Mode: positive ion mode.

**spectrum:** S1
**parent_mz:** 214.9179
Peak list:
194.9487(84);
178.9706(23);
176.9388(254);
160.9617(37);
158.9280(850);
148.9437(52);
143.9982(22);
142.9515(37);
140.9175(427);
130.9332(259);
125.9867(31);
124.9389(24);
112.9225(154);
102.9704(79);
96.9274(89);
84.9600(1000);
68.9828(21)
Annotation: Likely inorganic or metal-containing ion. Elutes at 12 s.

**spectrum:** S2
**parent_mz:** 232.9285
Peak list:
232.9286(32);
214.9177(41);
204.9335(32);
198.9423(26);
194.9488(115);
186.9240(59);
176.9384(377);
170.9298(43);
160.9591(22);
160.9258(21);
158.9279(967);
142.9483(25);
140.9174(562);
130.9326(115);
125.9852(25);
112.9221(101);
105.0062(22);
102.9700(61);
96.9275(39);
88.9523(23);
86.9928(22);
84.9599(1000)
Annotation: Likely inorganic or metal-containing ion. Elutes at 13 s.

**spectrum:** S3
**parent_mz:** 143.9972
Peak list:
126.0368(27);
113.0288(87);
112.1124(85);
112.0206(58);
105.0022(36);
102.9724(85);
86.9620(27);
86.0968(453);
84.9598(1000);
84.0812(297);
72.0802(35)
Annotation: Not annotated. Elutes at 13 s.

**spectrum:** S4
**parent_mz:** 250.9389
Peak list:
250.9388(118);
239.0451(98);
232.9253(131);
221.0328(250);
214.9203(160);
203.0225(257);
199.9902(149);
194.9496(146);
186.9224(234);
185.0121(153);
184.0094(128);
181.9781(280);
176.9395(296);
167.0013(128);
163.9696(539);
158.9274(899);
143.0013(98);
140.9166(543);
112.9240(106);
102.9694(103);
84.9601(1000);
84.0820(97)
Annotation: Likely inorganic or metal-containing ion. Elutes at 13 s.

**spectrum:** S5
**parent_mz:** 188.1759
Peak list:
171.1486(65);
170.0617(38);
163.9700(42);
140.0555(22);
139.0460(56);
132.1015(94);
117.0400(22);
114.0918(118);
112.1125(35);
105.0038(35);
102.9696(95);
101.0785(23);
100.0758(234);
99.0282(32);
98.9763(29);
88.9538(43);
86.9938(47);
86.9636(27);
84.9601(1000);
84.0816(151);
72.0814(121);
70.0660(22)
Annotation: Main product ions: 100.0758 C5H10NO+, 84.0816 C5H10N+. Ion formula C9H22N3O+; adduct and structure open. Much of the strong signal is not assigned to this ion. Elutes at 14 s.

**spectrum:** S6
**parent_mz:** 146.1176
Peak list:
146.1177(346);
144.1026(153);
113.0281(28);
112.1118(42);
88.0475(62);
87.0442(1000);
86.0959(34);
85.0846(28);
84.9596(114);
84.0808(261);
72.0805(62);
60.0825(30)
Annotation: Losses from the precursor: C3H9N to 87.0442. Main product ions: 87.0442 C4H7O2+, 84.0808 C5H10N+, 72.0805 C4H10N+. Tentatively Acetylcholine, CC(=O)OCC[N+](C)(C)C (C7H16NO2, [M]+). Elutes at 15 s.
Chance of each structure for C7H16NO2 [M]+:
  Acetylcholine, CC(=O)OCC[N+](C)(C)C (0.56)
  Deoxycarnitine, C[N+](C)(C)CCCC(=O)O (0.09)
  something else (0.35)

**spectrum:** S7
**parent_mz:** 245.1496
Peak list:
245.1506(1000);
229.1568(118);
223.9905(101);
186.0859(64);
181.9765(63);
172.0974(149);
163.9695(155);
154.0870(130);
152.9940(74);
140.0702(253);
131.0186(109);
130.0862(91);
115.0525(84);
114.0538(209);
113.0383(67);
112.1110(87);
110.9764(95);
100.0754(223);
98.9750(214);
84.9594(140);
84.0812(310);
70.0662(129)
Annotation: Losses from the precursor: C3H9NO2 to 154.0870. Best ion formula, uncertain: C11H21N2O4+. Elutes at 16 s.

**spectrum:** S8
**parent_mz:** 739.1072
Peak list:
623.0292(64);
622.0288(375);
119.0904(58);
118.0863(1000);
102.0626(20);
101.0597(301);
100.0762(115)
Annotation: Small ions: 118.0863 C5H12NO2+, 101.0597 C5H9O2+, 100.0762 C5H10NO+. Elutes at 19 s.

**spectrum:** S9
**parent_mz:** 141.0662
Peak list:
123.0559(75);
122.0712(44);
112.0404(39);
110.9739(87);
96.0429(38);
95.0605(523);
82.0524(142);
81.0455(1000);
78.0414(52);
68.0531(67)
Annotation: Losses from the precursor: CH2O2 to 95.0605, C2H4O2 to 81.0455. [M+H]+ of C6H8N2O2, probably imidazole propionate, O=C(O)CCc1c[nH]cn1. Likely class: Azoles. Elutes at 21 s.
Chance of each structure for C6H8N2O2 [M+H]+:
  imidazole propionate, O=C(O)CCc1c[nH]cn1 (0.70)
  something else (0.30)

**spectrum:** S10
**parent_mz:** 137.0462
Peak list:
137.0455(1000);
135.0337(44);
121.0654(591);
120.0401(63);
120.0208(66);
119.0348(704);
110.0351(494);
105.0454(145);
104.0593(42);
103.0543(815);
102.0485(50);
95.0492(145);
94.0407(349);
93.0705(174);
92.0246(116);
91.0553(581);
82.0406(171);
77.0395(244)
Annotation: Losses from the precursor: H2O to 119.0348, HCN to 110.0351, HNCO to 94.0407, CH3NO to 92.0246. [M+H]+ of C5H4N4O, probably Hypoxanthine, Oc1ncnc2nc[nH]c12. Elutes at 22 s.

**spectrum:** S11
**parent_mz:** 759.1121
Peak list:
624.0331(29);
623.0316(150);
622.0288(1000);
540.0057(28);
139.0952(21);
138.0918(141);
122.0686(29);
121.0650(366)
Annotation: Small ions: 138.0918 C8H12NO+, 121.0650 C8H9O+. Elutes at 23 s.

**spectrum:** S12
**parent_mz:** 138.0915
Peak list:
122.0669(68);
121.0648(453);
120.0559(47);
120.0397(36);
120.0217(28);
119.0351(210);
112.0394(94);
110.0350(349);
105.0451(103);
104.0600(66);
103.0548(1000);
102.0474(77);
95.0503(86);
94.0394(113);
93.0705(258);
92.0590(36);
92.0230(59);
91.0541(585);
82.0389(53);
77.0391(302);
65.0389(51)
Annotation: Losses from the precursor: NH3 to 121.0648, H2O + NH3 to 103.0548, CH3NO to 93.0705. Ion formula C8H12NO+; adduct and structure open. Likely class: Benzene and substituted derivatives. A better scan would help confirm this. Elutes at 24 s.

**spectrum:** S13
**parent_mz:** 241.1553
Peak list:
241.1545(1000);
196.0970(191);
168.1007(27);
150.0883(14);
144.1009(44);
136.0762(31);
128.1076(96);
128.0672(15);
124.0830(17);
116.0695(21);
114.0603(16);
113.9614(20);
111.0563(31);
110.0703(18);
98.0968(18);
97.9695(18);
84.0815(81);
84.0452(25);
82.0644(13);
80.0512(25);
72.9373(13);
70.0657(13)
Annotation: Losses from the precursor: C2H7N to 196.0970. Ion formula C12H21N2O3+; adduct and structure open. A better scan would help confirm this. Elutes at 32 s.

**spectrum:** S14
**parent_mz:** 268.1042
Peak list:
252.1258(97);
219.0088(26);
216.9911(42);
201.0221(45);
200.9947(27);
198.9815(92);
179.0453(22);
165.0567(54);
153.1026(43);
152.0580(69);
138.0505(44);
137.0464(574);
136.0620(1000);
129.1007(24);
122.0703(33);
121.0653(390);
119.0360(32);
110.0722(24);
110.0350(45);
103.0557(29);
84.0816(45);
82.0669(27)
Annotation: Losses from the precursor: C5H8O4 to 136.0620. Tentatively Adenosine, Nc1ncnc2c1ncn2C1OC(CO)C(O)C1O or a related isomer (C10H13N5O4, [M+H]+). Likely class: Purine nucleosides. Elutes at 33 s.
Chance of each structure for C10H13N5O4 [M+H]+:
  Adenosine, Nc1ncnc2c1ncn2C1OC(CO)C(O)C1O (0.37)
  something else (0.63)

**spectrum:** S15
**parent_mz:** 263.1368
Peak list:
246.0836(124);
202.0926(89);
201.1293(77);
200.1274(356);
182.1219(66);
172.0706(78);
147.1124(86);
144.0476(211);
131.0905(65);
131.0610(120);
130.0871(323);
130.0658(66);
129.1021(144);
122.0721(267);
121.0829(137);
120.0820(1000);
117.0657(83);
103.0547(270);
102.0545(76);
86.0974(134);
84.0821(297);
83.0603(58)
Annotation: Ion formula C12H20N2NaO3+; adduct and structure open. Another ion of the same compound would help confirm this. Elutes at 34 s.

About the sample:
Source: Acinonyx jubatus
Acquired on: maXis
Preparation in this study: Dried feces extracted with methanol-water (1:1); sulfadimethoxine internal standard; C18 reverse-phase UHPLC with Bruker maXis Impact HD, positive ESI, data-dependent MS/MS.
Run details: method: C18 positive ESI maXis; time: DAY 88; material: feces; health: healthy
Title: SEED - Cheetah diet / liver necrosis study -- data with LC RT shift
